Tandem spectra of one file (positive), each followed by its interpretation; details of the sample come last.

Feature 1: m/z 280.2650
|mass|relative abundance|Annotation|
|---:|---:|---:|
|79.022|53||
|79.056|47|C6H7+|
|81.070|100|C6H9+|
|83.087|21||
|86.059|13|C4H8NO+|
|88.076|13|C4H10NO+|
|91.054|33|C7H7+|
|93.070|41|C7H9+|
|95.086|73|C7H11+|
|97.102|15|C7H13+|
|104.108|25|C5H14NO+|
|105.044|14||
|107.086|14|C8H11+|
|109.101|26|C8H13+|
|119.085|21|C9H11+|
|125.001|27||
|133.102|19|C10H13+|
|154.941|14||
|166.999|12||
|187.933|18||
|200.204|23||
|245.233|16||
Assignment: Best ion formula, uncertain: C18H34NO+. Confidence 0.88. tR 3.7 min.

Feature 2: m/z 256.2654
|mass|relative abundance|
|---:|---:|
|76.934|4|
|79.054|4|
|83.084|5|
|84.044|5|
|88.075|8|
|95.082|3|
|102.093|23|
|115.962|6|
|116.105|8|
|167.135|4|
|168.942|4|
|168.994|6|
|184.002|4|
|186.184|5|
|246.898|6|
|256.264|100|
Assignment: Ion C16H34NO+, likely [M+H]+ of C16H33NO; structure open. tR 5.2 min.

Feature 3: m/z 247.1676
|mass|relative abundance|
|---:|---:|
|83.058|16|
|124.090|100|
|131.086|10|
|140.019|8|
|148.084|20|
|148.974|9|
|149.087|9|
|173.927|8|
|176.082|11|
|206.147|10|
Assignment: Possibly a dimer of the ion at 124.090. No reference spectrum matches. Candidate ion formulas, none certain: C11H23N2O4+ (score 0.10, explains 44%). tR 5.3 min.

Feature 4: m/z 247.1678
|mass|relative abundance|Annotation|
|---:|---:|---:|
|83.059|10|C4H7N2+|
|84.063|5||
|88.074|9||
|92.945|8||
|107.061|18|C6H7N2+|
|124.087|100|C6H10N3+|
|125.090|17||
|148.086|15|C8H10N3+ loss of C4H9N3|
|206.147|7||
|240.877|11||
Assignment: Best ion formula, uncertain: C12H19N6+. Confidence 0.74. tR 5.8 min.

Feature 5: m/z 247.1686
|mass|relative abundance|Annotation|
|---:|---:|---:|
|83.062|8||
|85.028|12||
|91.054|6|C7H7+|
|99.094|9||
|103.956|8||
|107.058|5||
|124.088|100|C6H10N3+|
|125.087|8||
|133.979|8||
|143.052|7||
|148.088|13|C8H10N3+ loss of C4H9N3|
|166.102|5||
|176.152|8||
|188.991|7||
|206.132|6||
Assignment: The ion is C12H19N6+. This scan alone may not settle the call. Confidence 0.90. tR 6.3 min.

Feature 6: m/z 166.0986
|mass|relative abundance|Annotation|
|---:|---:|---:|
|83.062|22|C4H7N2+ loss of C4H5NO|
|84.042|7||
|93.956|5||
|98.091|8||
|103.054|10||
|119.069|8||
|120.081|10||
|124.087|100|C6H10N3+ loss of C2H2O|
|137.066|7||
Assignment: Best ion formula, uncertain: C8H12N3O+. Confidence 0.50. tR 6.4 min.

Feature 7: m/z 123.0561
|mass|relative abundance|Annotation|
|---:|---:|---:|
|78.034|11|C5H4N+ loss of CH3NO|
|79.038|3||
|80.012|2|C4H2NO+ loss of C2H5N|
|80.049|52|C5H6N+ loss of HNCO|
|95.057|3||
|96.043|7||
|98.940|2||
|101.949|1||
|105.043|5||
|105.073|3||
|106.029|5|C6H4NO+ loss of NH3|
|107.060|2||
|116.973|2||
|123.055|100|C6H7N2O+ (precursor)|
Assignment: Likely Nicotinamide, NC(=O)c1cccnc1 (C6H6N2O, [M+H]+). Confidence 0.88. tR 6.4 min.
Possible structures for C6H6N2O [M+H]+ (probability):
- Nicotinamide, NC(=O)c1cccnc1 (0.88)
- other (0.12)

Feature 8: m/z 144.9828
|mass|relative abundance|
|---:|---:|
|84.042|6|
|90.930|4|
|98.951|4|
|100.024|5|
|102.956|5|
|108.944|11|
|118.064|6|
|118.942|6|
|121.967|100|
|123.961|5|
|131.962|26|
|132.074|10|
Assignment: Likely inorganic or metal-containing ion. Confidence 0.80. tR 6.7 min.

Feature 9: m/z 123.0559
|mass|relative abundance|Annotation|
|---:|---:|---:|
|78.037|10||
|80.049|70|C5H6N+ loss of HNCO|
|80.940|2||
|81.053|3||
|83.062|10||
|84.041|1||
|95.073|3||
|96.043|14|C5H6NO+ loss of HCN|
|106.030|5|C6H4NO+ loss of NH3|
|107.058|2||
|123.055|100|C6H7N2O+ (precursor)|
Assignment: Likely Nicotinamide, NC(=O)c1cccnc1 (C6H6N2O, [M+H]+). Class: Pyridines and derivatives. Confidence 0.89. tR 7.2 min.
Possible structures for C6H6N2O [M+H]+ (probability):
- Nicotinamide, NC(=O)c1cccnc1 (0.89)
- other (0.11)

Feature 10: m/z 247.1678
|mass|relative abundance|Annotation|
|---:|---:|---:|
|80.048|3||
|83.057|4||
|84.064|3||
|107.063|14||
|108.074|3||
|124.087|100|C6H10N3+|
|127.072|4||
|138.099|5||
|148.087|16|C8H10N3+ loss of C4H9N3|
|165.117|6||
|166.123|3||
|189.115|3||
|216.184|5||
|232.130|4||
Assignment: Best ion formula, uncertain: C12H19N6+. Confidence 0.74. tR 7.4 min.

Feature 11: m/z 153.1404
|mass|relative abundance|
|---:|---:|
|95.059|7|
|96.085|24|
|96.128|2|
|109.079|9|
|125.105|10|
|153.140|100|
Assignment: Best ion formula, uncertain: C9H17N2+. tR 7.5 min.

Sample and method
Organism or sample type: Mus musculus
Acquired on: maXis
This injection: material: footpad tissue
Title: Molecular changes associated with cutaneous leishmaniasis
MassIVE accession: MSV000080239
